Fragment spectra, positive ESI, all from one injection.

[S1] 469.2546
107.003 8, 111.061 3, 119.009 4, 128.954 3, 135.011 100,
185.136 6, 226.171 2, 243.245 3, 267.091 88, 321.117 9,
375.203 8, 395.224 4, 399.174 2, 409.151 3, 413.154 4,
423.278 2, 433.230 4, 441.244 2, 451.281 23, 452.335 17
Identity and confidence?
Tentative composition C28H37O6+. A better scan would help confirm this. Much of the strong signal is not assigned to this ion. RT = 12.1 min

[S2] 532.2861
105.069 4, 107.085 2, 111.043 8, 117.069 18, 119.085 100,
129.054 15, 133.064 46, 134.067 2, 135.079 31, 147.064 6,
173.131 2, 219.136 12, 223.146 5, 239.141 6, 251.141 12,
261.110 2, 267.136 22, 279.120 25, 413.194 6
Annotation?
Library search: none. Ranked ion formulas (unconfirmed): C29H42NO8+ 0.83. Assuming C29H42NO8+: fragment formulas: 413.194 C24H29O6+, 279.120 C15H19O5+, 267.136 C18H19O2+, 251.141 C18H19O+, 239.141 C17H19O+, 223.146 C17H19+, 219.136 C14H19O2+, 147.064 C6H11O4+, 135.079 C9H11O+, 133.064 C9H9O+, 129.054 C6H9O3+, 119.085 C9H11+, 117.069 C9H9+, 111.043 C6H7O2+. RT = 11.9 min

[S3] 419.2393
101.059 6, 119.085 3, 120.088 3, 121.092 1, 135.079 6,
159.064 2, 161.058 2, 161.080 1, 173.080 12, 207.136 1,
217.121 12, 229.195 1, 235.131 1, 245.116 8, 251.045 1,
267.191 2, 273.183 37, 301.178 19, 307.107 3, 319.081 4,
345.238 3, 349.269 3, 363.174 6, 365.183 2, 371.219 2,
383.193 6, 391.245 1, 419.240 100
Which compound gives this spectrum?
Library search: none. Ranked ion formulas (unconfirmed): C24H35O6+ 0.44. Losses from the precursor: C6H10O4 to 273.183. Low-mass fragments fit 135.079 C9H11O+, 119.085 C9H11+, 101.059 C5H9O2+. RT = 12.4 min

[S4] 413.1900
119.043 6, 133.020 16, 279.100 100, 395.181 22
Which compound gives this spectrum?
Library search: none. No formula scored well. Losses from the precursor: H2O to 395.181. RT = 12.6 min

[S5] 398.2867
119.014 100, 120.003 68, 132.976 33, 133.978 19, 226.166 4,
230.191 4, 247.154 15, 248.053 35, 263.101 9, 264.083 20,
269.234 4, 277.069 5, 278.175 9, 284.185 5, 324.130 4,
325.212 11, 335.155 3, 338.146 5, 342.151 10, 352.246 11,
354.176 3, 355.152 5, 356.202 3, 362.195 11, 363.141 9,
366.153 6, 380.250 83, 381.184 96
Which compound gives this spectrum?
Tentative composition C22H40NO5+. A better scan would help confirm this. Much of the strong signal is not assigned to this ion. RT = 12.1 min

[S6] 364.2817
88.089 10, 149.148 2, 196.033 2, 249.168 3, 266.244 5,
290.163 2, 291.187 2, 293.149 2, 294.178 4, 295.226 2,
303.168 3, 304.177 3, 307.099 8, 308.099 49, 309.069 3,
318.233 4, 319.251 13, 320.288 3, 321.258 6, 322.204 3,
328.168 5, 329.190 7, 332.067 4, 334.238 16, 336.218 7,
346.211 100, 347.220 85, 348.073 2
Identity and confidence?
Tentative composition C22H38NO3+. Much of the strong signal is not assigned to this ion. RT = 12.7 min

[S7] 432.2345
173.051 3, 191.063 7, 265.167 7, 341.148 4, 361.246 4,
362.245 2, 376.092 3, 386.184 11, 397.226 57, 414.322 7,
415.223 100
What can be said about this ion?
Tentative composition C24H34NO6+. A better scan would help confirm this. Much of the strong signal is not assigned to this ion. RT = 12.6 min

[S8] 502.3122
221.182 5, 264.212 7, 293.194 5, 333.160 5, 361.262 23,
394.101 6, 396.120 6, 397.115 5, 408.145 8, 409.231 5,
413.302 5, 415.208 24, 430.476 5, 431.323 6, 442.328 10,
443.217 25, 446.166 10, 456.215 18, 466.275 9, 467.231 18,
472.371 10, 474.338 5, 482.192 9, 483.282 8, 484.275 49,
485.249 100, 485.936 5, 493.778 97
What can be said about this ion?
Tentative composition C29H44NO6+. A better scan would help confirm this. Much of the strong signal is not assigned to this ion. RT = 12.3 min

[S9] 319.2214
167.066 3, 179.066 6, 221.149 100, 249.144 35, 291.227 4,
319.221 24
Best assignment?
Ion C18H32NaO3+, likely [M+Na]+ of C18H32O3; structure open. A better scan would help confirm this. Confidence 0.76. RT = 12.5 min.
Annotated peaks: m/z 179.066 C8H12NaO3+ (C10H20 lost) | m/z 221.149 C12H22NaO2+ (C6H10O lost) | m/z 249.144 C13H22NaO3+ (C5H10 lost) | m/z 319.221 C18H32NaO3+ (precursor)

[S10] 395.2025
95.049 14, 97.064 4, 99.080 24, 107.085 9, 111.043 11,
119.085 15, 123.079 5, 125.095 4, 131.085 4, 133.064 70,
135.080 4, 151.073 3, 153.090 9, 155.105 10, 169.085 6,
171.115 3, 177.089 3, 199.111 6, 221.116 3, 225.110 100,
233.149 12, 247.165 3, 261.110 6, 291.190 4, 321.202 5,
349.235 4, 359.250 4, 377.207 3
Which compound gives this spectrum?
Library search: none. Ranked ion formulas (unconfirmed): C21H31O7+ 0.60. If right, neutral C21H30O7, [M+H]+. Assuming C21H31O7+: fragment formulas: 261.110 C15H17O4+, 225.110 C12H17O4+, 199.111 C14H15O+, 169.085 C9H13O3+, 155.105 C9H15O2+, 153.090 C9H13O2+, 133.064 C9H9O+, 125.095 C8H13O+, 123.079 C8H11O+, 119.085 C9H11+, 111.043 C6H7O2+, 107.085 C8H11+, 99.080 C6H11O+, 97.064 C6H9O+, 95.049 C6H7O+. RT = 12.1 min

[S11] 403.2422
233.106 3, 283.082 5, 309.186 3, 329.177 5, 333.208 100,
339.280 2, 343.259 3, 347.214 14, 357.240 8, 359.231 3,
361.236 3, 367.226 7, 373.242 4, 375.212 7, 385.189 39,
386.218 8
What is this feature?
Tentative composition C22H36NaO5+. This ion alone may not settle the call. RT = 12.2 min

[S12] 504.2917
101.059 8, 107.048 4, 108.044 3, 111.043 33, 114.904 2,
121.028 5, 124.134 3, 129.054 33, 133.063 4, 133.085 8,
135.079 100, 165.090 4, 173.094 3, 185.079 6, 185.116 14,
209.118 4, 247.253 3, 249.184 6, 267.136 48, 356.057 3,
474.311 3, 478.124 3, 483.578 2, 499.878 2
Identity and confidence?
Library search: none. Ranked ion formulas (unconfirmed): C28H42NO7+ 0.75. Assuming C28H42NO7+: fragment formulas: 267.136 C18H19O2+, 249.184 C16H25O2+, 185.116 C10H17O3+, 185.079 C9H13O4+, 165.090 C10H13O2+, 135.079 C9H11O+, 129.054 C6H9O3+, 121.028 C7H5O2+, 111.043 C6H7O2+, 101.059 C5H9O2+. RT = 12.0 min

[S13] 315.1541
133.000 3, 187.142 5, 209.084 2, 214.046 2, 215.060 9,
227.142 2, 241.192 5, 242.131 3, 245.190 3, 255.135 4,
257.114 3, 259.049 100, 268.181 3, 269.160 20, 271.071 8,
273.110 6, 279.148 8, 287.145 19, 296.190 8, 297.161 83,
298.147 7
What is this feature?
Tentative composition C17H24NaO4+. This ion alone may not settle the call. Much of the strong signal is not assigned to this ion. RT = 12.4 min

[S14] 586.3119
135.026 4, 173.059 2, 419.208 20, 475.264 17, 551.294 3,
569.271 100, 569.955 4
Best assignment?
Composition C36H44NO6+; not identified further. A better scan would help confirm this. RT = 12.7 min

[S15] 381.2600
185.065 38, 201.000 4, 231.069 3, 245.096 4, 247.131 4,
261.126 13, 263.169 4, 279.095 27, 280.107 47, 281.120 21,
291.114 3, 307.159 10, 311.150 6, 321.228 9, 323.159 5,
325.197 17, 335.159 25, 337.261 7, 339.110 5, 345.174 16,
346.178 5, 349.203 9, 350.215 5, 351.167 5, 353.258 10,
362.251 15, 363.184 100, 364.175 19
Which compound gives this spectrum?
Tentative composition C22H37O5+. This ion alone may not settle the call. Much of the strong signal is not assigned to this ion. RT = 12.0 min

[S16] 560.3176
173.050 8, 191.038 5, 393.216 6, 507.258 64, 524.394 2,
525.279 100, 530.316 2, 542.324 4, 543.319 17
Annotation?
Tentative composition C31H46NO8+. A better scan would help confirm this. Confidence 0.71. RT = 12.5 min.
Annotated peaks: m/z 525.279 C31H41O7+ (H2O + NH3 lost)

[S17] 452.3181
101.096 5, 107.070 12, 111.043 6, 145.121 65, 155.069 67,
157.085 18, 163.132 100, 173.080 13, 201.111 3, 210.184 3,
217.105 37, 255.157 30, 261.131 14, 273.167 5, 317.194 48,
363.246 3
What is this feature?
Likely Bis[2-(2-butoxyethoxy)ethyl] hexandioate, CCCCOCCOCCOC(=O)CCCCC(=O)OCCOCCOCCCC (C22H42O8, [M+NH4]+). Confidence 0.72. RT = 12.3 min.
Ranked candidates for C22H42O8 [M+NH4]+: 0.72 Bis[2-(2-butoxyethoxy)ethyl] hexandioate, CCCCOCCOCCOC(=O)CCCCC(=O)OCCOCCOCCCC | 0.07 bis[2-[2-(2-methylpropoxy)ethoxy]ethyl] hexanedioate, CC(C)COCCOCCOC(=O)CCCCC(=O)OCCOCCOCC(C)C | 0.03 bis[2-(2-butoxyethoxy)ethyl] 3-methylpentanedioate, CCCCOCCOCCOC(=O)CC(C)CC(=O)OCCOCCOCCCC | 0.18 none of these
Annotated peaks: m/z 101.096 C6H13O+ (piece *CCOCCCC) | m/z 107.070 C4H11O3+ | m/z 111.043 C6H7O2+ | m/z 145.121 C8H17O2+ (piece *CCOCCOCCCC) | m/z 155.069 C8H11O3+ | m/z 157.085 C8H13O3+ | m/z 163.132 C8H19O3+ (piece *OCCOCCOCCCC) | m/z 173.080 C8H13O4+ | m/z 217.105 C10H17O5+

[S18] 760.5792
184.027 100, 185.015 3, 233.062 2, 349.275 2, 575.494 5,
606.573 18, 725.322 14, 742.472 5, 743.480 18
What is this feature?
Probably PC 34:1, C42H83NO8P, as [M]+. A better scan would help confirm this. Confidence 0.73. RT = 12.4 min.
Annotated peaks: m/z 184.027 C8H9O3P+•

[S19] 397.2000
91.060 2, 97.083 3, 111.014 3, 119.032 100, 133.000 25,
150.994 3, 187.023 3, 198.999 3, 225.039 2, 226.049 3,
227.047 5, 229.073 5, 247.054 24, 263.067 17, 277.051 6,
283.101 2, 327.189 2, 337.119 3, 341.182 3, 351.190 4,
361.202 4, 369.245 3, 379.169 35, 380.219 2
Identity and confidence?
Tentative composition C22H26FN4O2+. A better scan would help confirm this. Much of the strong signal is not assigned to this ion. RT = 12.2 min

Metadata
Sample origin: Homo sapiens
Instrument: LTQ Orbitrap Velos
Preparation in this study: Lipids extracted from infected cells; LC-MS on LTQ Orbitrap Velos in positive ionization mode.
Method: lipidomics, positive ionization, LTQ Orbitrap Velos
Time: 12 h post-infection
Treatment: mock infection
Strain: 2B4
Dose: MOI 5
Material: cells
Study: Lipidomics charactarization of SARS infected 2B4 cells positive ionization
Tags: proteomics
Repository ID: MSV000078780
